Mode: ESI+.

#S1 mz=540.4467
89.0598 100
133.0859 64
177.1120 16
327.2011 21 C14H31O8+
Which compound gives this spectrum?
Tentatively CCCCCCCCCCCCCCOCCOCCOCCOCCOCCOCCOCCO or a related isomer (C28H58O8, [M+NH4]+). Class: Organooxygen compounds. (p = 0.60). Observed at 7.6 min.
Possible structures for C28H58O8 [M+NH4]+ (probability): 0.60 CCCCCCCCCCCCCCOCCOCCOCCOCCOCCOCCOCCO; 0.40 other

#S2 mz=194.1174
58.0656 19 C3H8N+ (C8H8O2 lost)
107.0493 3 C7H7O+ (C4H9NO lost)
135.0440 66 C8H7O2+ (C3H9N lost)
136.0472 3
175.1484 2
194.1175 100 C11H16NO2+ precursor
Best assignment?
Tentatively (4-carboxyphenyl)methyl-trimethylazanium, C[N+](C)(C)Cc1ccc(C(=O)O)cc1 (C11H16NO2, [M]+). (p = 0.57). Observed at 7.7 min.
Possible structures for C11H16NO2 [M]+ (probability): 0.57 (4-carboxyphenyl)methyl-trimethylazanium, C[N+](C)(C)Cc1ccc(C(=O)O)cc1; 0.06 (3-carboxyphenyl)methyl-trimethylazanium, C[N+](C)(C)Cc1cccc(C(=O)O)c1; 0.37 other

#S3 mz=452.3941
89.0598 100
133.0861 66
151.0965 3
173.9896 3
177.1114 4
239.1489 66 C10H23O6+
319.9216 3
348.0484 4
Identity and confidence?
[M+NH4]+ of C24H50O6; probably CCCCCCCCCCCCCCOCCOCCOCCOCCOCCO or a near isomer. (p = 0.74). Observed at 7.7 min.
Possible structures for C24H50O6 [M+NH4]+ (probability): 0.74 CCCCCCCCCCCCCCOCCOCCOCCOCCOCCO; 0.26 other

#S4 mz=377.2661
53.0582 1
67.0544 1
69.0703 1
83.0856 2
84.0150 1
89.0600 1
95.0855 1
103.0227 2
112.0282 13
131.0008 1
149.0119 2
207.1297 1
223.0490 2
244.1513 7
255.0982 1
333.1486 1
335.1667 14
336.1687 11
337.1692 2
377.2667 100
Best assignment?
Composition C21H38NaO4+; not identified further. This ion alone may not settle the call. Observed at 7.7 min.

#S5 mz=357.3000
55.0547 33 C4H7+
57.0338 18 C3H5O+
57.0704 41 C4H9+
67.0547 40 C5H7+
69.0703 77 C5H9+
71.0858 36 C5H11+
79.0545 20 C6H7+
81.0701 78 C6H9+
83.0856 66 C6H11+
85.1016 11 C6H13+
93.0702 37 C7H9+
95.0855 78 C7H11+
97.0648 35 C6H9O+
97.1014 51 C7H13+
107.0857 33 C8H11+
109.1011 48 C8H13+
111.0807 8 C7H11O+
111.1168 22 C8H15+
121.1012 100 C9H13+
123.1169 31 C9H15+
125.0963 8 C8H13O+
135.1167 80 C10H15+
149.1327 45 C11H17+
151.1484 10 C11H19+
163.1486 20 C12H19+ (C9H22O4 lost)
247.2421 59 C18H31+ (C3H10O4 lost)
265.2531 58 C18H33O+ (C3H8O3 lost)
339.2898 38 C21H39O3+ (H2O lost)
What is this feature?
A weak lead: MG 18:1, C21H40O4, [M+H]+. (p = 0.51). Observed at 7.6 min.

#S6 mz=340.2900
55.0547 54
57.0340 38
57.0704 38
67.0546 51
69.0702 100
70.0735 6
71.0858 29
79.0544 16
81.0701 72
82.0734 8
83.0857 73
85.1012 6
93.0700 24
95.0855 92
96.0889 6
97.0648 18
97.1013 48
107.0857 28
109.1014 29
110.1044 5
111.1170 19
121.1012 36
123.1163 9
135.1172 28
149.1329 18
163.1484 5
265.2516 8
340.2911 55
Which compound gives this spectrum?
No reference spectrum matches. Formula: undetermined. Fragments with one fitting formula: 135.1172 C10H15+, 123.1163 C9H15+, 121.1012 C9H13+, 111.1170 C8H15+, 109.1014 C8H13+, 107.0857 C8H11+, 97.1013 C7H13+, 97.0648 C6H9O+, 95.0855 C7H11+, 93.0700 C7H9+, 85.1012 C6H13+, 83.0857 C6H11+, 81.0701 C6H9+, 79.0544 C6H7+, 71.0858 C5H11+, 69.0702 C5H9+, 67.0546 C5H7+, 57.0704 C4H9+, 57.0340 C3H5O+, 55.0547 C4H7+. Observed at 7.6 min.

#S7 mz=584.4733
87.0442 3
89.0598 100 C4H9O2+
133.0859 61 C6H13O3+
177.1124 17 C8H17O4+
327.2007 4
371.2285 11 C16H35O9+
561.8336 3
What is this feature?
Tentatively CCCCCCCCCCCCCCOCCOCCOCCOCCOCCOCCOCCOCCO or a related isomer (C30H62O9, [M+NH4]+). (p = 0.60). Observed at 7.6 min.
Possible structures for C30H62O9 [M+NH4]+ (probability): 0.60 CCCCCCCCCCCCCCOCCOCCOCCOCCOCCOCCOCCOCCO; 0.40 other

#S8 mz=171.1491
55.0547 9 C4H7+ (C5H12N2O lost)
56.9653 9
72.0446 81 C3H6NO+ (C6H13N lost)
83.0857 23 C6H11+ (C3H8N2O lost)
89.0710 94 C3H9N2O+ (C6H10 lost)
92.0494 8 C6H6N+ (C3H13NO lost)
131.0015 6
148.9772 7
149.0122 17
167.0226 5
171.1493 100 C9H19N2O+ precursor
Which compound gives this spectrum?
C9H19N2O+; most likely C9H18N2O as [M+H]+. No structure assigned. (p = 0.88). Observed at 7.6 min.
Possible structures for C9H18N2O [M+H]+ (probability): 0.27 3-Cyclohexyl-1,1-dimethylurea, CN(C)C(=O)NC1CCCCC1; 0.73 other

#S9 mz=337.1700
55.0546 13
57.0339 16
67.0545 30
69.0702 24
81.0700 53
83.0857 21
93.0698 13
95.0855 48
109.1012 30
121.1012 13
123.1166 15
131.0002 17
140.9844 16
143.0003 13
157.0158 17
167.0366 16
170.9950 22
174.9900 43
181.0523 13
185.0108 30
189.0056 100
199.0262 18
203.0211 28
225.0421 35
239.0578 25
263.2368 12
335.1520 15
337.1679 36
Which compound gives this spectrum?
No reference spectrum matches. Formula: undetermined. Fragments with one fitting formula: 123.1166 C9H15+, 121.1012 C9H13+, 109.1012 C8H13+, 95.0855 C7H11+, 93.0698 C7H9+, 83.0857 C6H11+, 81.0700 C6H9+, 69.0702 C5H9+, 67.0545 C5H7+, 57.0339 C3H5O+, 55.0546 C4H7+. Observed at 7.8 min.

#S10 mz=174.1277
88.0217 1
92.9041 2
95.0854 1 C7H11+ (C5H5N lost)
105.0697 1
106.0653 1 C7H8N+ (C5H8 lost)
116.9724 1
118.0648 6 C8H8N+ (C4H8 lost)
119.0851 1
130.0322 1
132.0809 27 C9H10N+ (C3H6 lost)
133.0845 1
133.1012 3 C10H13+ (C2H3N lost)
133.9299 6
144.0808 2 C10H10N+ (C2H6 lost)
145.0881 5 C10H11N+•
146.0960 1 C10H12N+ (C2H4 lost)
147.1163 1
150.9409 1
151.9401 12
158.0965 3 C11H12N+ (CH4 lost)
159.1044 9 C11H13N+•
174.1277 100 C12H16N+ precursor
Best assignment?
Likely 2,2,4-Trimethyl-1,2-dihydroquinoline, CC1=CC(C)(C)Nc2ccccc21 (C12H15N, [M+H]+). (p = 0.79). Observed at 7.8 min.
Possible structures for C12H15N [M+H]+ (probability): 0.79 2,2,4-Trimethyl-1,2-dihydroquinoline, CC1=CC(C)(C)Nc2ccccc21; 0.21 other

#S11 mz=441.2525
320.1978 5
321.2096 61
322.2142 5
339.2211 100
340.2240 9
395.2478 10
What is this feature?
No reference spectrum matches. Formula candidates: C21H37N4O4S+, score 0.43; C20H43O6P2+, score 0.28. Precursor loses CH2O2 to 395.2478. Observed at 7.6 min.

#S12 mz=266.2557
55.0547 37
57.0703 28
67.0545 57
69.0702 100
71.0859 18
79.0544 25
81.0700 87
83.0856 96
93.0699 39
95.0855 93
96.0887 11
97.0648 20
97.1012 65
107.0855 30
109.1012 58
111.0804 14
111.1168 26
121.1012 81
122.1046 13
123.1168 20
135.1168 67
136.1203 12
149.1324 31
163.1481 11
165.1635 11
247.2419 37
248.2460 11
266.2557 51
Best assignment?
A weak lead: FA 18:1, C18H34O2, [M+H-H2O]+. What was isolated is the M+1 isotope of that ion. (p = 0.56). Observed at 7.6 min.

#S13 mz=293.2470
67.0546 76 C5H7+
69.0702 13 C5H9+
79.0543 10 C6H7+
81.0701 100 C6H9+
93.0699 13 C7H9+
95.0856 88 C7H11+ (C12H22O2 lost)
96.0890 6
107.0860 11 C8H11+ (C11H22O2 lost)
109.0649 7 C7H9O+ (C12H24O lost)
109.1011 49 C8H13+ (C11H20O2 lost)
121.1014 13 C9H13+ (C10H20O2 lost)
123.1168 30 C9H15+ (C10H18O2 lost)
133.1007 8 C10H13+ (C9H20O2 lost)
135.1165 26 C10H15+ (C9H18O2 lost)
137.1331 12 C10H17+ (C9H16O2 lost)
138.1362 6
177.1279 8 C12H17O+ (C7H16O lost)
187.1488 7
251.1331 5
255.0171 6
293.2449 22 C19H33O2+ precursor
Identity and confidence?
A weak lead: FA 18:3 methyl ester, C19H32O2, [M+H]+. (p = 0.54). Observed at 7.6 min.

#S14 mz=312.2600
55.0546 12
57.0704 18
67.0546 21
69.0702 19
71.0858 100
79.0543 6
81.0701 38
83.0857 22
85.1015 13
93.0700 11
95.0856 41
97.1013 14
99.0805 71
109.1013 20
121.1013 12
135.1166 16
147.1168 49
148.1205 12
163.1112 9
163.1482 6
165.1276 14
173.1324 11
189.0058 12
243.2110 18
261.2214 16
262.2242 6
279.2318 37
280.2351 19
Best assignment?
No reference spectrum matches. Formula: undetermined. Precursor loses CH4O to 280.2351. Fragments with one fitting formula: 109.1013 C8H13+, 99.0805 C6H11O+, 97.1013 C7H13+, 95.0856 C7H11+, 93.0700 C7H9+, 85.1015 C6H13+, 83.0857 C6H11+, 81.0701 C6H9+, 79.0543 C6H7+, 71.0858 C5H11+, 69.0702 C5H9+, 67.0546 C5H7+, 57.0704 C4H9+, 55.0546 C4H7+. Observed at 7.6 min.

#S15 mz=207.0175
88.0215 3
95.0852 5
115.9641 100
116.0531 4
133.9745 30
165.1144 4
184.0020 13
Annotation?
Reads as inorganic or metal-containing ion. (p = 0.80). Observed at 7.6 min.

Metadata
Organism or sample type: Mus musculus
Acquired on: Q Exactive
Material: ileum
Extract: methanol-water (1:1)
Method: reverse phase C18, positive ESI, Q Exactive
Dataset: ABX 3D Mouse Plates 1-16
Keywords: 3DMouse
Accession: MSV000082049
